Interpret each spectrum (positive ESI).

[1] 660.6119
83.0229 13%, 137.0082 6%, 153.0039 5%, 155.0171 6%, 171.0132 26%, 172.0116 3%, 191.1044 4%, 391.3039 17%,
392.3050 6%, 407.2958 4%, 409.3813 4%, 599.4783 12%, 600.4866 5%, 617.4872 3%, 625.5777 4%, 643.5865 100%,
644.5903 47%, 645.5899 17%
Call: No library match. No formula scored well. Neutral losses: NH3 to 643.5865. Small ions: 83.0229 C3H3N2O+. RT = 18.6 min

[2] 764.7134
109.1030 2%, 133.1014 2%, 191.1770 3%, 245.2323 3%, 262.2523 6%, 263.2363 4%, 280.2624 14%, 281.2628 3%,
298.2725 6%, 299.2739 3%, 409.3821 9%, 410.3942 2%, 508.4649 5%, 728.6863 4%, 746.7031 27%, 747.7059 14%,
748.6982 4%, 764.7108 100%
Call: Tentatively the lipid Cer 48:2;O4 (C48H93NO5, [M+H]+). (p = 0.70). RT = 18.6 min.
Annotated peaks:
133.1014 = C10H13+
191.1770 = C14H23+
262.2523 = C18H32N+
263.2363 = C18H31O+
280.2624 = C18H34NO+
298.2725 = C18H36NO2+
299.2739 = C22H35+
409.3821 = C30H49+
410.3942 = C26H52NO2+
728.6863 = C48H90NO3+ (2 H2O lost)
746.7031 = C48H92NO4+ (H2O lost)
764.7108 = C48H94NO5+ precursor

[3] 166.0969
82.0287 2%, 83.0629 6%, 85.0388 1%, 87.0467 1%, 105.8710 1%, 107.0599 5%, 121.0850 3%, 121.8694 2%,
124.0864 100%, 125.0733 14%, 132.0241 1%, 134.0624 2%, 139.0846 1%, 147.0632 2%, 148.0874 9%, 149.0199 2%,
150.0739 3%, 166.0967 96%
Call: C8H12N3O+; most likely C8H11N3O as [M+H]+. No structure assigned. A better scan would help confirm this. (p = 0.93). RT = 18.7 min.
Structure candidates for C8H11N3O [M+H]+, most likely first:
N-(2,5-dimethylpyrimidin-4-yl)acetamide, CC(=O)Nc1nc(C)ncc1C (in silico) 7%
N-(2,6-dimethylpyrimidin-4-yl)acetamide, CC(=O)Nc1cc(C)nc(C)n1 (in silico) 6%
N-(4,6-dimethylpyrimidin-2-yl)acetamide, CC(=O)Nc1nc(C)cc(C)n1 5%
other 82%
Annotated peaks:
107.0599 = C6H7N2+ (C2H5NO lost)
124.0864 = C6H10N3+ (C2H2O lost)
148.0874 = C8H10N3+ (H2O lost)
166.0967 = C8H12N3O+ precursor

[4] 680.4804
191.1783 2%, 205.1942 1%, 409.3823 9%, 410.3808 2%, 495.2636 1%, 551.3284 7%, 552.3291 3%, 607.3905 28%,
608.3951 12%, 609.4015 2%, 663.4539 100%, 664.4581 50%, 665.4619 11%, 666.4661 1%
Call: Best ion formula, uncertain: C42H67NO4P+. This ion alone may not settle the call. (p = 0.79). RT = 18.7 min.
Annotated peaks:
409.3823 = C30H49+
551.3284 = C34H48O4P+
607.3905 = C38H56O4P+ (C4H11N lost)
663.4539 = C42H64O4P+ (NH3 lost)

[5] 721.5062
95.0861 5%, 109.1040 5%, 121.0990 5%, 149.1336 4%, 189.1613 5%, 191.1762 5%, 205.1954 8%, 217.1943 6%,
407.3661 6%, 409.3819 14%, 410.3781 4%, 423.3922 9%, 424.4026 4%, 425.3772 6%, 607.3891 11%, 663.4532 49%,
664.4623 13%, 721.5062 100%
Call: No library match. No formula scored well. Small ions: 149.1336 C11H17+, 95.0861 C7H11+. RT = 18.7 min

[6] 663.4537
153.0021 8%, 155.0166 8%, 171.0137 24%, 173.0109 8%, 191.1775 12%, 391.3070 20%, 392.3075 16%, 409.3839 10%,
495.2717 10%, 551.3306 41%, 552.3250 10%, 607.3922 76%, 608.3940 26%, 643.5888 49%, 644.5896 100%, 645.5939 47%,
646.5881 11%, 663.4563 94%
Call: The ion is C42H64O4P+. A better scan would help confirm this. RT = 18.7 min

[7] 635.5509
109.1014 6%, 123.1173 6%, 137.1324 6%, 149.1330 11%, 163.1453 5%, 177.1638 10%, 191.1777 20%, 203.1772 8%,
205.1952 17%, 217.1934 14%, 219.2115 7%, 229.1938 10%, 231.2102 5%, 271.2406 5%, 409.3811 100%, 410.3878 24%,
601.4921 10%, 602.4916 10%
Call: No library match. No formula scored well. Small ions: 149.1330 C11H17+, 123.1173 C9H15+. RT = 18.8 min

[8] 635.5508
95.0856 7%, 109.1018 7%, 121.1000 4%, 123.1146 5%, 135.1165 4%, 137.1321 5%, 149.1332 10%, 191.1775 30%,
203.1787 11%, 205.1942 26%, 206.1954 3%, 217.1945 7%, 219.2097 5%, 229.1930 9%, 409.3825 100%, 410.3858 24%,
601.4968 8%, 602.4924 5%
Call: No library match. No formula scored well. Small ions: 149.1332 C11H17+, 109.1018 C8H13+. RT = 18.9 min

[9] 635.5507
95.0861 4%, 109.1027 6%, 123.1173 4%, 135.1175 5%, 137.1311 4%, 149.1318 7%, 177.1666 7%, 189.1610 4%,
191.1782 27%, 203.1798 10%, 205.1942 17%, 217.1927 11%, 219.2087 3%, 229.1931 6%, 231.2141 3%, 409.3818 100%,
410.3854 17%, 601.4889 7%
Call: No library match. No formula scored well. Small ions: 135.1175 C10H15+, 109.1027 C8H13+. RT = 19.0 min

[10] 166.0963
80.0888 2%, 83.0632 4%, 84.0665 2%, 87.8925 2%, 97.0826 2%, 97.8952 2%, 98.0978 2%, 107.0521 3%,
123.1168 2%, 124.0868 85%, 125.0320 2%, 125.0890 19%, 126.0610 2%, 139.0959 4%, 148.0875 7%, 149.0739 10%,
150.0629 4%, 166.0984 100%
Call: C8H12N3O+; most likely C8H11N3O as [M+H]+. No structure assigned. A better scan would help confirm this. (p = 0.80). RT = 19.0 min.
Structure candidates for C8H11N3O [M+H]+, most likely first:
N-(2,5-dimethylpyrimidin-4-yl)acetamide, CC(=O)Nc1nc(C)ncc1C (in silico) 7%
CC(=O)Nc1cnc(C)nc1C (in silico) 3%
CC(=O)Nc1nc(C)cnc1C (in silico) 3%
other 87%
Annotated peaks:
124.0868 = C6H10N3+ (C2H2O lost)
148.0875 = C8H10N3+ (H2O lost)
166.0984 = C8H12N3O+ precursor

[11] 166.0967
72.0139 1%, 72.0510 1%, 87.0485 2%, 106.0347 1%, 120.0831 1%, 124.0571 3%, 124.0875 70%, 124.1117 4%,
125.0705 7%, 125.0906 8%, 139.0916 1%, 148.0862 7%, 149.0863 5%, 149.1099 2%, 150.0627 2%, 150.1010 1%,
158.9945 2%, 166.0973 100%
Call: C8H12N3O+; most likely C8H11N3O as [M+H]+. No structure assigned. A better scan would help confirm this. (p = 0.84). RT = 19.0 min.
Structure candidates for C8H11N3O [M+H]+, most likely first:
N-(2,5-dimethylpyrimidin-4-yl)acetamide, CC(=O)Nc1nc(C)ncc1C (in silico) 8%
CC(=O)Nc1cnc(C)nc1C (in silico) 4%
CC(=O)Nc1nc(C)cnc1C (in silico) 3%
other 85%
Annotated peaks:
124.0875 = C6H10N3+ (C2H2O lost)
125.0705 = C6H9N2O+ (C2H3N lost)
148.0862 = C8H10N3+ (H2O lost)
166.0973 = C8H12N3O+ precursor

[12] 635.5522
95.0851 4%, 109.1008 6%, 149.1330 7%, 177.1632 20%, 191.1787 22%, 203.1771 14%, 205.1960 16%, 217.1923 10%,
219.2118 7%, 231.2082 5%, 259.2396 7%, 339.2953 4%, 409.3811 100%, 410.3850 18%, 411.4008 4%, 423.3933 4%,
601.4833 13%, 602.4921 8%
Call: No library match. Candidate ion formulas, none certain: C47H71+ 0.13; C42H71N2O2+ 0.08. Small ions: 149.1330 C11H17+. RT = 19.1 min

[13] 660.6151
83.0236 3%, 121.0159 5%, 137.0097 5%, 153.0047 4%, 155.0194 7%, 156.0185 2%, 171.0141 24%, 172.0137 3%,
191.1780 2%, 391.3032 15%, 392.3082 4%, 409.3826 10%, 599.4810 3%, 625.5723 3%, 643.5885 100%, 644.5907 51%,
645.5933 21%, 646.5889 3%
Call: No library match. Candidate ion formulas, none certain: C39H82NO6+ 0.62. The first would be C39H78O6 as [M+NH4]+. If C39H82NO6+: fragment formulas: 643.5885 C39H79O6+, 391.3032 C21H43O6+. Neutral losses: NH3 to 643.5885. RT = 19.1 min

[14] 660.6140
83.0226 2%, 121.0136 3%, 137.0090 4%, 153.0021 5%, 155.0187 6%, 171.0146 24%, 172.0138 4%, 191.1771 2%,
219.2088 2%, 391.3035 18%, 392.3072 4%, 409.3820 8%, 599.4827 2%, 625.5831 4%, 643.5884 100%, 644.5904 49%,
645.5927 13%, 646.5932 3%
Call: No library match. Candidate ion formulas, none certain: C39H82NO6+ 0.78. The first would be C39H78O6 as [M+NH4]+. If C39H82NO6+: assigned ions: 643.5884 C39H79O6+, 391.3035 C21H43O6+, 137.0090 C3H5O6+. Neutral losses: NH3 to 643.5884. RT = 19.1 min

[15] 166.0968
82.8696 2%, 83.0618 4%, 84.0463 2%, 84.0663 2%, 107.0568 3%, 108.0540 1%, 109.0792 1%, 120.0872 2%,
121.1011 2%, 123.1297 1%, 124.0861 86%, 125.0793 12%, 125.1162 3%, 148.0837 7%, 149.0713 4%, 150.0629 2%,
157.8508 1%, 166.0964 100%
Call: C8H12N3O+; most likely C8H11N3O as [M+H]+. No structure assigned. A better scan would help confirm this. (p = 0.83). RT = 19.3 min.
Structure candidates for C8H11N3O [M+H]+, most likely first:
N-(2,5-dimethylpyrimidin-4-yl)acetamide, CC(=O)Nc1nc(C)ncc1C (in silico) 8%
CC(=O)Nc1cnc(C)nc1C (in silico) 4%
CC(=O)Nc1nc(C)cnc1C (in silico) 3%
other 85%
Annotated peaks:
83.0618 = C4H7N2+ (C4H5NO lost)
124.0861 = C6H10N3+ (C2H2O lost)
149.0713 = C8H9N2O+ (NH3 lost)
166.0964 = C8H12N3O+ precursor

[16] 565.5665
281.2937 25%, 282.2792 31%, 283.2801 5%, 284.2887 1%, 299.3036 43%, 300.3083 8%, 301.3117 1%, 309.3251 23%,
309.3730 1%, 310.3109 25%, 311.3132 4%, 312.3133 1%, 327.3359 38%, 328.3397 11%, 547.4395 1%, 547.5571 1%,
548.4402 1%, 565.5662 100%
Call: [M+H]+ of C36H72N2O2; probably N-[2-(hexadecanoylamino)ethyl]octadecanamide, CCCCCCCCCCCCCCCCCC(=O)NCCNC(=O)CCCCCCCCCCCCCCC or a near isomer. (p = 0.72). RT = 19.3 min.
Structure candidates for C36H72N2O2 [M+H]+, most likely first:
N-[2-(hexadecanoylamino)ethyl]octadecanamide, CCCCCCCCCCCCCCCCCC(=O)NCCNC(=O)CCCCCCCCCCCCCCC 72%
other 28%
Annotated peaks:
281.2937 = C18H37N2+
282.2792 = C18H36NO+
299.3036 = C18H39N2O+
309.3251 = C20H41N2+
310.3109 = C20H40NO+
327.3359 = C20H43N2O+
565.5662 = C36H73N2O2+ precursor

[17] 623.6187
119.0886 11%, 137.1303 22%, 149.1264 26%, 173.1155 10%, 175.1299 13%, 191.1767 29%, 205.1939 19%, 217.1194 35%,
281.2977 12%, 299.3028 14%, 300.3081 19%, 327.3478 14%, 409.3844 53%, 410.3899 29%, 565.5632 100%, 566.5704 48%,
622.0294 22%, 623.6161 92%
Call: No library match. No formula scored well. Small ions: 149.1264 C6H17N2O2+. RT = 19.3 min

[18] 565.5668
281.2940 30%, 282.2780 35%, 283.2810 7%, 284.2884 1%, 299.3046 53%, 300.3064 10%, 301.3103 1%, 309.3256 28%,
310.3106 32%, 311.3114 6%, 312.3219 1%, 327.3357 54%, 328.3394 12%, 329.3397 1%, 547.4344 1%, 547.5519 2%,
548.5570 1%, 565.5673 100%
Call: [M+H]+ of C36H72N2O2; probably N-[2-(hexadecanoylamino)ethyl]octadecanamide, CCCCCCCCCCCCCCCCCC(=O)NCCNC(=O)CCCCCCCCCCCCCCC or a near isomer. (p = 0.72). RT = 19.3 min.
Structure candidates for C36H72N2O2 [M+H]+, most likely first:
N-[2-(hexadecanoylamino)ethyl]octadecanamide, CCCCCCCCCCCCCCCCCC(=O)NCCNC(=O)CCCCCCCCCCCCCCC 72%
other 28%
Annotated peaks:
281.2940 = C18H37N2+
282.2780 = C18H36NO+
299.3046 = C18H39N2O+
309.3256 = C20H41N2+
310.3106 = C20H40NO+
327.3357 = C20H43N2O+
565.5673 = C36H73N2O2+ precursor

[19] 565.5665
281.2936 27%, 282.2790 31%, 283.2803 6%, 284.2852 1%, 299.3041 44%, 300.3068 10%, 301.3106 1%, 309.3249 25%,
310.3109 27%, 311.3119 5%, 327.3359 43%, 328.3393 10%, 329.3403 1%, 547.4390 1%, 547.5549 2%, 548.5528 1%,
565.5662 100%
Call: [M+H]+ of C36H72N2O2; probably N-[2-(hexadecanoylamino)ethyl]octadecanamide, CCCCCCCCCCCCCCCCCC(=O)NCCNC(=O)CCCCCCCCCCCCCCC or a near isomer. (p = 0.72). RT = 19.3 min.
Structure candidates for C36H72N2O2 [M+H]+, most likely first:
N-[2-(hexadecanoylamino)ethyl]octadecanamide, CCCCCCCCCCCCCCCCCC(=O)NCCNC(=O)CCCCCCCCCCCCCCC 72%
other 28%
Annotated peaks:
281.2936 = C18H37N2+
282.2790 = C18H36NO+
299.3041 = C18H39N2O+
309.3249 = C20H41N2+
310.3109 = C20H40NO+
327.3359 = C20H43N2O+
565.5662 = C36H73N2O2+ precursor

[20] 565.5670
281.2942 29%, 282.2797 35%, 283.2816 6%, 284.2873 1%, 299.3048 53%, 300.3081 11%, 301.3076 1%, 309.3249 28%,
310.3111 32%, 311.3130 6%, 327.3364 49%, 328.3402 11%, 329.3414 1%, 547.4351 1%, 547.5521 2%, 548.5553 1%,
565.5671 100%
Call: [M+H]+ of C36H72N2O2; probably N-[2-(hexadecanoylamino)ethyl]octadecanamide, CCCCCCCCCCCCCCCCCC(=O)NCCNC(=O)CCCCCCCCCCCCCCC or a near isomer. (p = 0.72). RT = 19.4 min.
Structure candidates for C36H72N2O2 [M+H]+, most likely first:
N-[2-(hexadecanoylamino)ethyl]octadecanamide, CCCCCCCCCCCCCCCCCC(=O)NCCNC(=O)CCCCCCCCCCCCCCC 72%
other 28%
Annotated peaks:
281.2942 = C18H37N2+
282.2797 = C18H36NO+
299.3048 = C18H39N2O+
309.3249 = C20H41N2+
310.3111 = C20H40NO+
327.3364 = C20H43N2O+
565.5671 = C36H73N2O2+ precursor

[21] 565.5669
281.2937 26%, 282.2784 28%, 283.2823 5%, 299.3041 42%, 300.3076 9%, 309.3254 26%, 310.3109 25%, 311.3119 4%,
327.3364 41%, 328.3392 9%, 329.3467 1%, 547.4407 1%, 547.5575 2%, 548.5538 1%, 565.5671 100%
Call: [M+H]+ of C36H72N2O2; probably N-[2-(hexadecanoylamino)ethyl]octadecanamide, CCCCCCCCCCCCCCCCCC(=O)NCCNC(=O)CCCCCCCCCCCCCCC or a near isomer. (p = 0.72). RT = 19.4 min.
Structure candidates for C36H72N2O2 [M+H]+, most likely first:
N-[2-(hexadecanoylamino)ethyl]octadecanamide, CCCCCCCCCCCCCCCCCC(=O)NCCNC(=O)CCCCCCCCCCCCCCC 72%
other 28%
Annotated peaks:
281.2937 = C18H37N2+
282.2784 = C18H36NO+
299.3041 = C18H39N2O+
309.3254 = C20H41N2+
310.3109 = C20H40NO+
327.3364 = C20H43N2O+
547.5575 = C36H71N2O+ (H2O lost)
565.5671 = C36H73N2O2+ precursor

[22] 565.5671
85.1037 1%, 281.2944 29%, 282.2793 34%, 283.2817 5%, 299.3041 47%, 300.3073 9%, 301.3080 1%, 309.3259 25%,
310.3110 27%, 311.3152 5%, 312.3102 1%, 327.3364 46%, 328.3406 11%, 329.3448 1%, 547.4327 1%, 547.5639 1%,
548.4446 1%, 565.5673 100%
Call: [M+H]+ of C36H72N2O2; probably N-[2-(hexadecanoylamino)ethyl]octadecanamide, CCCCCCCCCCCCCCCCCC(=O)NCCNC(=O)CCCCCCCCCCCCCCC or a near isomer. (p = 0.72). RT = 19.4 min.
Structure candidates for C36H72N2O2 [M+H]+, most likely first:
N-[2-(hexadecanoylamino)ethyl]octadecanamide, CCCCCCCCCCCCCCCCCC(=O)NCCNC(=O)CCCCCCCCCCCCCCC 72%
other 28%
Annotated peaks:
281.2944 = C18H37N2+
282.2793 = C18H36NO+
299.3041 = C18H39N2O+
309.3259 = C20H41N2+
310.3110 = C20H40NO+
327.3364 = C20H43N2O+
565.5673 = C36H73N2O2+ precursor

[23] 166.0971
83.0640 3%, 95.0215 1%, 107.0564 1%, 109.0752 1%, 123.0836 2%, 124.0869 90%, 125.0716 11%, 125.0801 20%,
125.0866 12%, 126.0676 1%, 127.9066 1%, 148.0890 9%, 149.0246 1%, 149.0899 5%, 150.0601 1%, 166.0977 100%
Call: C8H12N3O+; most likely C8H11N3O as [M+H]+. No structure assigned. Likely class: Organonitrogen compounds. A better scan would help confirm this. (p = 0.93). RT = 19.4 min.
Annotated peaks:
124.0869 = C6H10N3+ (C2H2O lost)
125.0716 = C6H9N2O+ (C2H3N lost)
166.0977 = C8H12N3O+ precursor

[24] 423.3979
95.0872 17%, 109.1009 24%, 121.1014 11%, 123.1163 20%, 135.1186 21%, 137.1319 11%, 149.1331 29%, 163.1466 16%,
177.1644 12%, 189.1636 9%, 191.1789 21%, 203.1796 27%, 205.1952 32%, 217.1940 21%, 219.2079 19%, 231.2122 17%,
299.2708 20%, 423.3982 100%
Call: Best ion formula, uncertain: C31H51+. (p = 0.81). RT = 19.4 min.
Annotated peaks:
95.0872 = C7H11+
109.1009 = C8H13+
121.1014 = C9H13+
123.1163 = C9H15+
137.1319 = C10H17+
149.1331 = C11H17+
163.1466 = C12H19+
177.1644 = C13H21+
189.1636 = C14H21+
191.1789 = C14H23+
203.1796 = C15H23+
205.1952 = C15H25+
217.1940 = C16H25+
219.2079 = C16H27+
231.2122 = C17H27+
299.2708 = C22H35+
423.3982 = C31H51+ precursor

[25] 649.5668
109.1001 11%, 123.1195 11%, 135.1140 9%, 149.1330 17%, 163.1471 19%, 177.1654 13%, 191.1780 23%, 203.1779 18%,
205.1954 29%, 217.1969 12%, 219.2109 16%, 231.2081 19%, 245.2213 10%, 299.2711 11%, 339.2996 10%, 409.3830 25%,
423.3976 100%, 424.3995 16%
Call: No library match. No formula scored well. Small ions: 149.1330 C11H17+. RT = 19.5 min

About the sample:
Mass spectrometer: Maxis II q-TOF
This injection: run type: blank
Data set: Various plant parts
